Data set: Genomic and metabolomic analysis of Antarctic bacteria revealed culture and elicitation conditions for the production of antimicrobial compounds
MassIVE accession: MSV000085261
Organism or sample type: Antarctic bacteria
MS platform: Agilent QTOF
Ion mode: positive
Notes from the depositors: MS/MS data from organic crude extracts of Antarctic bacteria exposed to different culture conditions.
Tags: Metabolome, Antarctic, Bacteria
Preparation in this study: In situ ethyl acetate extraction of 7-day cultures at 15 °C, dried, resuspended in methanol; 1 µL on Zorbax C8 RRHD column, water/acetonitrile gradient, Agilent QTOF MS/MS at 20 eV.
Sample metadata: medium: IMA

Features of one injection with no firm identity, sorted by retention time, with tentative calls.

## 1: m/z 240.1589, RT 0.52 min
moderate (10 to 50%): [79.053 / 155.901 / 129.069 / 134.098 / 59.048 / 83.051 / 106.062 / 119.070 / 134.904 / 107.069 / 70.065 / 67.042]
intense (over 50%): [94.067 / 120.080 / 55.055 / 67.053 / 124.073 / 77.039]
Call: Small ions: 107.069 C4H11O3+, 77.039 C6H5+, 70.065 C4H8N+, 59.048 C3H7O+, 55.055 C4H7+. Possible markers: 70.065 (proline immonium).

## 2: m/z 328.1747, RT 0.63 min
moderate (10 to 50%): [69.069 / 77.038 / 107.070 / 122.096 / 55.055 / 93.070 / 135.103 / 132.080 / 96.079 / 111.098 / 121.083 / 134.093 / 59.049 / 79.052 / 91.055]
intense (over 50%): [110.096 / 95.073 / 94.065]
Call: Ranked ion formulas (unconfirmed): C16H26NO6+, score 0.60. If C16H26NO6+: assigned ions: 132.080 C9H10N+, 122.096 C8H12N+, 110.096 C7H12N+, 107.070 C4H11O3+, 94.065 C6H8N+, 93.070 C7H9+, 91.055 C7H7+, 77.038 C6H5+, 69.069 C5H9+, 59.049 C3H7O+, 55.055 C4H7+.

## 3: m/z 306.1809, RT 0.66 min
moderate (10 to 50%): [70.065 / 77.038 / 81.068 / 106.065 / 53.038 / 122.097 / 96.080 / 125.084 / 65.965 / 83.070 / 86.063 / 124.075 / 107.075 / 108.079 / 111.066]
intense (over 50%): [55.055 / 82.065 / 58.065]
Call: Small ions: 122.097 C8H12N+, 106.065 C7H8N+, 77.038 C6H5+, 70.065 C4H8N+, 58.065 C3H8N+, 55.055 C4H7+. Possible markers: 70.065 (proline immonium). Ranked ion formulas (unconfirmed): C16H24N3O3+, score 0.35; C21H24NO+, score 0.24.

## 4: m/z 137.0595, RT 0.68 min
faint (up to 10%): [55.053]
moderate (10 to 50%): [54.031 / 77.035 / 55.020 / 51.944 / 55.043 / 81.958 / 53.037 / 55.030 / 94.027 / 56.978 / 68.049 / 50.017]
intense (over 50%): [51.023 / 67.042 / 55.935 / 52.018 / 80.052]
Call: Tentative composition C8H9O2+. Much of the strong signal is not assigned to this ion.

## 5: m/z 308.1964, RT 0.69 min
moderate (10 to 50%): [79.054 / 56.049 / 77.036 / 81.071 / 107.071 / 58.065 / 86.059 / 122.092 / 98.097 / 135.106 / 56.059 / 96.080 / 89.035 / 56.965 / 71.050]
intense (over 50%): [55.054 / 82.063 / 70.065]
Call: Small ions: 98.097 C6H12N+, 86.059 C4H8NO+, 81.071 C6H9+, 70.065 C4H8N+, 58.065 C3H8N+, 56.049 C3H6N+, 55.054 C4H7+. Possible markers: 70.065 (proline immonium). Ranked ion formulas (unconfirmed): C16H26N3O3+, score 0.46.

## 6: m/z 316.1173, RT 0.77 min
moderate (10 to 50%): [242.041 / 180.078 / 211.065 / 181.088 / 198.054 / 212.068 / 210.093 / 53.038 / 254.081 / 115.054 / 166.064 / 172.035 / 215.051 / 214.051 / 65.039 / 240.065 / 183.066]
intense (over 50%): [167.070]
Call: C17H18NO5+; most likely C17H17NO5 as [M+H]+. No structure assigned. (p = 0.83).
Peak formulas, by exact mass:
m/z 254.081 C15H12NO3+ loss of C2H6O2
m/z 240.065 C14H10NO3+ loss of C3H8O2
m/z 214.051 C12H8NO3+
m/z 212.068 C13H10NO2+
m/z 198.054 C12H8NO2+
m/z 183.066 C9H11O4+
m/z 167.070 C9H11O3+
m/z 166.064 C12H8N+
m/z 115.054 C9H7+
m/z 65.039 C5H5+
m/z 53.038 C4H5+

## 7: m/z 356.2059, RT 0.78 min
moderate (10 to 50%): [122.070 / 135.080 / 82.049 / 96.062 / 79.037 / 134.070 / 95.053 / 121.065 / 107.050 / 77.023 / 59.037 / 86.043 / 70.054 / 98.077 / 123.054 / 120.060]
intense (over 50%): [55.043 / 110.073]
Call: Small ions: 79.037 C2H7O3+, 77.023 C2H5O3+.

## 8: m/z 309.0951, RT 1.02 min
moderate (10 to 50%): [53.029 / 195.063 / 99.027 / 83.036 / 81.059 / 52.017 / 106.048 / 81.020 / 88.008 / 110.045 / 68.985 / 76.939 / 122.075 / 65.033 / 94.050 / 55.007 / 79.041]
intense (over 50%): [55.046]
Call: Small ions: 106.048 C3H8NO3+, 52.017 C3H2N+.

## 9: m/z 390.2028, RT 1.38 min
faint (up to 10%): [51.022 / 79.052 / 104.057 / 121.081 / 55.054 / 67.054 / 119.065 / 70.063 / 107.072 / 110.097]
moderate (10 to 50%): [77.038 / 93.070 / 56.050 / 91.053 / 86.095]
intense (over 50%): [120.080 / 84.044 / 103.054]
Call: Small ions: 103.054 C8H7+, 93.070 C7H9+, 86.095 C5H12N+, 56.050 C3H6N+, 55.054 C4H7+.

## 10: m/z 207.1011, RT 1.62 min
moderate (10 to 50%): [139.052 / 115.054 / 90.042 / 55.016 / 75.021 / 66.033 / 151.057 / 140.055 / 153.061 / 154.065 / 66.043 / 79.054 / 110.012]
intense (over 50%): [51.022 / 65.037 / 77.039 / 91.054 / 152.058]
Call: C12H15O3+; most likely C12H14O3 as [M+H]+. No structure assigned. (p = 0.77).
Peak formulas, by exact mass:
m/z 115.054 C9H7+ loss of C3H8O3
m/z 91.054 C7H7+
m/z 79.054 C6H7+
m/z 77.039 C6H5+
m/z 65.037 C5H5+
m/z 51.022 C4H3+

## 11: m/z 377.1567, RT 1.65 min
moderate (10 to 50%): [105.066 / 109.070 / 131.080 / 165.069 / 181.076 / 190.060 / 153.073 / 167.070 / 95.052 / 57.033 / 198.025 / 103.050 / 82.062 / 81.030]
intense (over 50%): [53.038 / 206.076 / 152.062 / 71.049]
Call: Small ions: 131.080 C5H11N2O2+, 57.033 C3H5O+.

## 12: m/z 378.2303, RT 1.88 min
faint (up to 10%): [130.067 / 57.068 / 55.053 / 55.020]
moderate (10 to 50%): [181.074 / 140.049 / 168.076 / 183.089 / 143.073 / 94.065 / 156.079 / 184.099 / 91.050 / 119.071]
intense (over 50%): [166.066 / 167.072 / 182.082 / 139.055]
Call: Small ions: 94.065 C6H8N+, 57.068 C4H9+, 55.053 C4H7+.

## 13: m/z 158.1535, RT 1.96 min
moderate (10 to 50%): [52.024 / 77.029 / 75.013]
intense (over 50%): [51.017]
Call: Tentative composition C9H20NO+. Much of the strong signal is not assigned to this ion.

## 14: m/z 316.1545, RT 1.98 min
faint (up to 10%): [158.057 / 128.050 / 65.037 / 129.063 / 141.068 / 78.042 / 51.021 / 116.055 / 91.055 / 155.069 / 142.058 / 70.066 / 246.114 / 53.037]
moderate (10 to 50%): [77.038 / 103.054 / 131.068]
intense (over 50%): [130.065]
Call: Tentative composition C18H22NO4+. (p = 0.56).
Candidates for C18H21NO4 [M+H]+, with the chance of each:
Talibegron, O=C(O)Cc1ccc(OCCNCC(O)c2ccccc2)cc1 0.34
other 0.66
Peak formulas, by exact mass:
m/z 141.068 C11H9+
m/z 130.065 C9H8N+
m/z 128.050 C9H6N+
m/z 103.054 C8H7+
m/z 77.038 C6H5+

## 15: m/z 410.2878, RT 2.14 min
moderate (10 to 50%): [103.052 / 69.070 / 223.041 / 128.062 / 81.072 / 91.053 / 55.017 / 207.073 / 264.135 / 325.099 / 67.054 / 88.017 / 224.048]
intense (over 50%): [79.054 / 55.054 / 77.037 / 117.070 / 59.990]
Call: Tentative composition C23H40NO5+. This scan alone may not settle the call. (p = 0.81).
Peak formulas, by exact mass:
m/z 117.070 C9H9+
m/z 103.052 C8H7+
m/z 91.053 C7H7+
m/z 79.054 C6H7+
m/z 77.037 C6H5+
m/z 69.070 C5H9+
m/z 67.054 C5H7+
m/z 55.054 C4H7+
m/z 55.017 C3H3O+

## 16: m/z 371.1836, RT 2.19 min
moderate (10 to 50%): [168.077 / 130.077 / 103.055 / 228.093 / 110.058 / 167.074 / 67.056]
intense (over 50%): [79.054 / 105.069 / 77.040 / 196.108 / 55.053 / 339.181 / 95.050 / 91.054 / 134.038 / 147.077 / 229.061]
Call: Tentative composition C22H27O5+.

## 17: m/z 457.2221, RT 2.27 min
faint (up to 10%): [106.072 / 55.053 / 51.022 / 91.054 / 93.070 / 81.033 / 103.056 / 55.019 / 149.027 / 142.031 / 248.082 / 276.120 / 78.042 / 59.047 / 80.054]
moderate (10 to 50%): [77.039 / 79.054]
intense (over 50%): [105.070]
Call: Small ions: 105.070 C8H9+, 93.070 C7H9+, 77.039 C6H5+, 55.053 C4H7+.

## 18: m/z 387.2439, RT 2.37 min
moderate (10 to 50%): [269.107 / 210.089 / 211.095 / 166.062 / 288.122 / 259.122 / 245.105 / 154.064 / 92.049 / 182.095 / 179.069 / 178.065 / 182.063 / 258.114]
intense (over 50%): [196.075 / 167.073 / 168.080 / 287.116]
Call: Small ions: 92.049 C6H6N+.

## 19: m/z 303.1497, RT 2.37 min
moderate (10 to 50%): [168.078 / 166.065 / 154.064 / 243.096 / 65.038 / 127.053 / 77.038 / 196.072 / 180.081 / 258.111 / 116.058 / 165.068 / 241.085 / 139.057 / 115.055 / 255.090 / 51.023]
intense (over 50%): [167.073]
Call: No annotation.

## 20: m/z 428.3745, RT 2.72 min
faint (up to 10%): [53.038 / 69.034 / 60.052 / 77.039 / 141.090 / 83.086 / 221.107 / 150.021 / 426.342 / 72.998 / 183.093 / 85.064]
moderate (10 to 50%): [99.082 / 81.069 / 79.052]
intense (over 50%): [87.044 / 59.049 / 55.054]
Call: Small ions: 99.082 C6H11O+, 87.044 C4H7O2+, 83.086 C6H11+, 77.039 C6H5+, 59.049 C3H7O+, 55.054 C4H7+. Ranked ion formulas (unconfirmed): C25H50NO4+, score 0.36.

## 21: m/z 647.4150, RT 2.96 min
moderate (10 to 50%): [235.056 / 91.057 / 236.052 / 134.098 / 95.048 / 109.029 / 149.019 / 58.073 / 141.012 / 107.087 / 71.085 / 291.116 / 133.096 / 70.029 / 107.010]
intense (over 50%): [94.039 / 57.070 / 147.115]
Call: Small ions: 107.087 C8H11+, 71.085 C5H11+, 70.029 C3H4NO+, 57.070 C4H9+.

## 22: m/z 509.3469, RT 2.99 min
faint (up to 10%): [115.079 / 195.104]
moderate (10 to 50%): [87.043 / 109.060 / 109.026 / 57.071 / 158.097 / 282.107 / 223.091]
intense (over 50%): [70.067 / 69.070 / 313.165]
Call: Tentative composition C33H46N2NaO+. This ion alone may not settle the call. Much of the strong signal is not assigned to this ion.

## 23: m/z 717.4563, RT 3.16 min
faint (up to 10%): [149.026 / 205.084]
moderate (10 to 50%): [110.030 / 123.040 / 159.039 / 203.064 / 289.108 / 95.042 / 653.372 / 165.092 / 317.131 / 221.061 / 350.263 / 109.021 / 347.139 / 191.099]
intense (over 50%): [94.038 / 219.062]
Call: No annotation.

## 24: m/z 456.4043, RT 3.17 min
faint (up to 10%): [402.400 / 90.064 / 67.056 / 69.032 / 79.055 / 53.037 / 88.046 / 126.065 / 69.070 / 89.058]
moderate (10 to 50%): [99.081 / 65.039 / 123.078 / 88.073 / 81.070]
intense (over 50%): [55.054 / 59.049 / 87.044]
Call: Ranked ion formulas (unconfirmed): C27H54NO4+, score 0.75. If C27H54NO4+: assigned ions: 99.081 C6H11O+, 87.044 C4H7O2+, 81.070 C6H9+, 79.055 C6H7+, 69.070 C5H9+, 69.032 C4H5O+, 65.039 C5H5+, 59.049 C3H7O+, 55.054 C4H7+, 53.037 C4H5+.

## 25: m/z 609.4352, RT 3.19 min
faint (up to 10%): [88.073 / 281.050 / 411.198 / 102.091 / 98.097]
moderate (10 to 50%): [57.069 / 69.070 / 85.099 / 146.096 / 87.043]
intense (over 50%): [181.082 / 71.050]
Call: Small ions: 87.043 C4H7O2+, 85.099 C6H13+, 69.070 C5H9+, 57.069 C4H9+.

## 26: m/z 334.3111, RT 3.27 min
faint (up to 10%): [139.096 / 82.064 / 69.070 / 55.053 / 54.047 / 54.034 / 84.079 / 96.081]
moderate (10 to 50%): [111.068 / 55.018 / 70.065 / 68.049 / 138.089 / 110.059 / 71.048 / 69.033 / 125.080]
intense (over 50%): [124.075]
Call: Ranked ion formulas (unconfirmed): C22H40NO+, score 0.59. If right, neutral C22H39NO, [M+H]+. If C22H40NO+: peaks explained: 124.075 C7H10NO+, 110.059 C6H8NO+, 82.064 C5H8N+, 71.048 C4H7O+, 70.065 C4H8N+, 69.070 C5H9+, 69.033 C4H5O+, 68.049 C4H6N+, 55.053 C4H7+, 55.018 C3H3O+.
